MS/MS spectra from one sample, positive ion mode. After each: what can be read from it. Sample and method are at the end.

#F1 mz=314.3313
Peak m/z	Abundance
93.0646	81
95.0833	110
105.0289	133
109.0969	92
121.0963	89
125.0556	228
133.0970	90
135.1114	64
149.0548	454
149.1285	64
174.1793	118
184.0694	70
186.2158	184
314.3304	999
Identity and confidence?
No confident match or formula. RT = 326 s

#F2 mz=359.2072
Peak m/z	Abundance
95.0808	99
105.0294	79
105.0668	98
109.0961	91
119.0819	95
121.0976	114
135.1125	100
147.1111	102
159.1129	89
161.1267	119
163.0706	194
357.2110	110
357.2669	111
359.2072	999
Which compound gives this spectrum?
Unknown. RT = 327 s

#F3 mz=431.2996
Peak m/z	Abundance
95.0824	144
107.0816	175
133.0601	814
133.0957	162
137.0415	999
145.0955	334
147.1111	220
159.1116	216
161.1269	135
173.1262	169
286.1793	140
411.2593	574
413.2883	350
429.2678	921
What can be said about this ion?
Mass differences fit H2O to 413.2883. By mass alone: 133.0957 C5H13N2O2+. RT = 328 s

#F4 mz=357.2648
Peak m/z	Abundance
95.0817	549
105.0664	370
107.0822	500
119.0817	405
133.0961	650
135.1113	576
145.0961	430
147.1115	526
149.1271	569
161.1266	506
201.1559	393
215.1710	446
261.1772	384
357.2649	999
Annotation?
Ranked ion formulas (unconfirmed): C16H33N6O3+, score 0.10. By mass alone: 149.1271 C6H17N2O2+, 147.1115 C6H15N2O2+, 145.0961 C6H13N2O2+, 135.1113 C5H15N2O2+, 133.0961 C5H13N2O2+. RT = 328 s

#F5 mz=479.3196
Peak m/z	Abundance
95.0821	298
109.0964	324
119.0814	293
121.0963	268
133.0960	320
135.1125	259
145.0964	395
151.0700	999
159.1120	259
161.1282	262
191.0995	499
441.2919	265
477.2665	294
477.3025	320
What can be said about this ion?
By mass alone: 133.0960 C5H13N2O2+. RT = 329 s

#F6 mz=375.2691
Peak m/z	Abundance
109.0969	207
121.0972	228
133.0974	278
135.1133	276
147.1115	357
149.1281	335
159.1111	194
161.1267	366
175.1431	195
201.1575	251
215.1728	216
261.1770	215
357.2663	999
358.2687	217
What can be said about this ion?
By mass alone: 147.1115 C6H15N2O2+. RT = 329 s

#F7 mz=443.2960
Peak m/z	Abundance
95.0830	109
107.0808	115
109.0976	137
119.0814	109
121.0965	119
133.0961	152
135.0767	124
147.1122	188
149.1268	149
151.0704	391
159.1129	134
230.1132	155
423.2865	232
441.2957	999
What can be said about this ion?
Mass differences fit HF to 423.2865. By mass alone: 133.0961 C5H13N2O2+. RT = 329 s

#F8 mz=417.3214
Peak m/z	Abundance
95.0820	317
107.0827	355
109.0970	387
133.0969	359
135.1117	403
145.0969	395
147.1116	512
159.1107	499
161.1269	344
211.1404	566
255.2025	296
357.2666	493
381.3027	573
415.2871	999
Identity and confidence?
Mass differences fit 2 H2O to 381.3027. By mass alone: 147.1116 C6H15N2O2+, 135.1117 C5H15N2O2+. RT = 332 s

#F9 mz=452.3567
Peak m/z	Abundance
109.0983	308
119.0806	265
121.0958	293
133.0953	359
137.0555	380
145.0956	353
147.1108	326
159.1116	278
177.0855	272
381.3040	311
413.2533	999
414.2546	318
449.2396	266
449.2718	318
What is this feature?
By mass alone: 145.0956 C6H13N2O2+, 121.0958 C4H13N2O2+. RT = 333 s

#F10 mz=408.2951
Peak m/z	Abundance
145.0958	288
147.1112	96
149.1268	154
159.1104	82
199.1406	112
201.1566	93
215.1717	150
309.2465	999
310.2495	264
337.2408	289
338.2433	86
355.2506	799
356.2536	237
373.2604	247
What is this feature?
Mass differences fit H2O + NH3 to 373.2604. By mass alone: 147.1112 C6H15N2O2+, 145.0958 C6H13N2O2+. RT = 334 s

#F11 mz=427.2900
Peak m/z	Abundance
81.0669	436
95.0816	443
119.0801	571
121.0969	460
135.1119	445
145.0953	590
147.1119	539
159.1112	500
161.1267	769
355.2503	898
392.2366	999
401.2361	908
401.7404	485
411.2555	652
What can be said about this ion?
By mass alone: 119.0801 C4H11N2O2+. RT = 334 s

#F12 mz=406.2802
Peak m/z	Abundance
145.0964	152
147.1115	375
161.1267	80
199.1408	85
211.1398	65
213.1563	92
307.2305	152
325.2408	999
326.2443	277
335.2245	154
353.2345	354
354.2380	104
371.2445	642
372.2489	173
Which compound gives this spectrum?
Mass differences fit H2O + NH3 to 371.2445. By mass alone: 147.1115 C6H15N2O2+. RT = 340 s

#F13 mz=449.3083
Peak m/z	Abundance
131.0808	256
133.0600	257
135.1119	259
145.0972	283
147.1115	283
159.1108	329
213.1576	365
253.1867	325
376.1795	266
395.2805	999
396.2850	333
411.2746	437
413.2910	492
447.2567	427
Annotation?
Mass differences fit 2 H2O to 413.2910, 3 H2O to 395.2805. By mass alone: 147.1115 C6H15N2O2+. RT = 344 s

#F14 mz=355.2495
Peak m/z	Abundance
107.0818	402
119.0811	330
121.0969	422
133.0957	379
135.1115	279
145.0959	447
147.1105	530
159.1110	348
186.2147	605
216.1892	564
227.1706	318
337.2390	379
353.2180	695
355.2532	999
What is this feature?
Best ion formula, uncertain: C20H35O5+. Some main peaks are unassigned, so the spectrum may be mixed. RT = 344 s

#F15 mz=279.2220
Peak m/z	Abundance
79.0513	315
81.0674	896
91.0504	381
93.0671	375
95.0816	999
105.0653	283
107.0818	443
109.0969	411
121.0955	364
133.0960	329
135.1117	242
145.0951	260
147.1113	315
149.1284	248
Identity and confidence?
Unassigned. RT = 344 s

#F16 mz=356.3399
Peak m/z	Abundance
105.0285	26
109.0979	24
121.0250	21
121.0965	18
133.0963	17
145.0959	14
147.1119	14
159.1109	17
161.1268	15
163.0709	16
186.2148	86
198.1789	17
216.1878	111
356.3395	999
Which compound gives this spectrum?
By mass alone: 145.0959 C6H13N2O2+. RT = 346 s

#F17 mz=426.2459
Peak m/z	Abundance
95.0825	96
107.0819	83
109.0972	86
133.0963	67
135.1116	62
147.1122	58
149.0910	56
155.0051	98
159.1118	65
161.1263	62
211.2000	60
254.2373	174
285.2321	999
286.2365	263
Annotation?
By mass alone: 149.0910 C5H13N2O3+, 135.1116 C5H15N2O2+. RT = 348 s

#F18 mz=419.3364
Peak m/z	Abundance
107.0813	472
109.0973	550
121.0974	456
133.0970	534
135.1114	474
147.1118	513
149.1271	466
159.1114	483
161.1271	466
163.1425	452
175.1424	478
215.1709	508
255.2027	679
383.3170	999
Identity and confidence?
Mass differences fit 2 H2O to 383.3170. By mass alone: 163.1425 C7H19N2O2+, 149.1271 C6H17N2O2+, 135.1114 C5H15N2O2+. RT = 349 s

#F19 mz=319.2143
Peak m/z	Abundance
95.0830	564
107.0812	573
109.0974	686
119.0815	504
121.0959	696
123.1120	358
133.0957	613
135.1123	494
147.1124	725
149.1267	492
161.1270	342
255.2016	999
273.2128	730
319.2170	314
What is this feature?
By mass alone: 133.0957 C5H13N2O2+, 121.0959 C4H13N2O2+. RT = 352 s

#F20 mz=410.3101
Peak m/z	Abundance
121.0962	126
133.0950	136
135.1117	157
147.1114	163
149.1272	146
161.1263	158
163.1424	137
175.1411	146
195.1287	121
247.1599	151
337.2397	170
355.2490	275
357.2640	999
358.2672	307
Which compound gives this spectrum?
By mass alone: 149.1272 C6H17N2O2+, 147.1114 C6H15N2O2+, 135.1117 C5H15N2O2+. RT = 355 s

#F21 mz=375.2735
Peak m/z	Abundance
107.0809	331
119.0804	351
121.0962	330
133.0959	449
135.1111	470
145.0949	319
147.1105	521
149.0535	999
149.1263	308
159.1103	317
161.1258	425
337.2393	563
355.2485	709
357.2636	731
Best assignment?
Mass differences fit H2O to 357.2636. By mass alone: 133.0959 C5H13N2O2+, 119.0804 C4H11N2O2+. RT = 356 s

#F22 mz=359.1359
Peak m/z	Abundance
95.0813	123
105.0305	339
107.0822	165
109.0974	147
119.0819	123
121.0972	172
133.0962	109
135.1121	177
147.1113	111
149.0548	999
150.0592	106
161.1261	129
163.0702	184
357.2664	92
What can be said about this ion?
By mass alone: 147.1113 C6H15N2O2+. RT = 362 s

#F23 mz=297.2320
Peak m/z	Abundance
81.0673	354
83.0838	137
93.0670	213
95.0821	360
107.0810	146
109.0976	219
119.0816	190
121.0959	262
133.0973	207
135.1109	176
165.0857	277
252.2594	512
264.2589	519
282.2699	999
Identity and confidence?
By mass alone: 121.0959 C4H13N2O2+, 83.0838 C6H11+. RT = 365 s

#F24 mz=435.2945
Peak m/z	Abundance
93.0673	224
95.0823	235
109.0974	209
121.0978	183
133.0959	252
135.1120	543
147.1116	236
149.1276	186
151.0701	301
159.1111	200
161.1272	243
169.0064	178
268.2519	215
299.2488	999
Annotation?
By mass alone: 147.1116 C6H15N2O2+, 133.0959 C5H13N2O2+. RT = 365 s

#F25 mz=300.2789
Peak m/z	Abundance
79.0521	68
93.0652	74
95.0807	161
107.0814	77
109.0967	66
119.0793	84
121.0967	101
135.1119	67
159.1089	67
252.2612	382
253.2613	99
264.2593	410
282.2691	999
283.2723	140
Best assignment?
Mass differences fit H2O to 282.2691, 2 H2O to 264.2593. RT = 366 s

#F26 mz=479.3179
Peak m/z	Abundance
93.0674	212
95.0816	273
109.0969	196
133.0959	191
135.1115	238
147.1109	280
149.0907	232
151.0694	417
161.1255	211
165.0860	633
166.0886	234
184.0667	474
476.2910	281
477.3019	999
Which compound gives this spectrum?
By mass alone: 149.0907 C5H13N2O3+, 135.1115 C5H15N2O2+, 133.0959 C5H13N2O2+. RT = 368 s

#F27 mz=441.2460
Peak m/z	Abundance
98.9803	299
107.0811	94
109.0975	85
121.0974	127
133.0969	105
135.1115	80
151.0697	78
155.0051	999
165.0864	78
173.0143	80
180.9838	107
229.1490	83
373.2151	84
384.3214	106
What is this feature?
By mass alone: 135.1115 C5H15N2O2+. RT = 370 s

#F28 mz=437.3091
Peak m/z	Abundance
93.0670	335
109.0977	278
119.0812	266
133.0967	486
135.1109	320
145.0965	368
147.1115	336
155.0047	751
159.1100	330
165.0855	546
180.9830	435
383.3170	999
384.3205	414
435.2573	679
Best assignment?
By mass alone: 147.1115 C6H15N2O2+. RT = 372 s

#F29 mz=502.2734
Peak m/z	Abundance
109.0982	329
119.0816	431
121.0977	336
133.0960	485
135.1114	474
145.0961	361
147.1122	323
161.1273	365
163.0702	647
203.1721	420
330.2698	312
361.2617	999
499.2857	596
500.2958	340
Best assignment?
By mass alone: 145.0961 C6H13N2O2+, 135.1114 C5H15N2O2+, 133.0960 C5H13N2O2+. RT = 373 s

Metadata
Source: Homo sapiens
Acquired on: impact
Extract: methanol-water (1:1)
Material: feces
Clinical group: healthy
Method: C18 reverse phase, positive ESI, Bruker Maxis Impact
Dataset: SEED Grants - - Fecal
Keywords: GNPS, SEED Grants, Metabolomics, Fecal
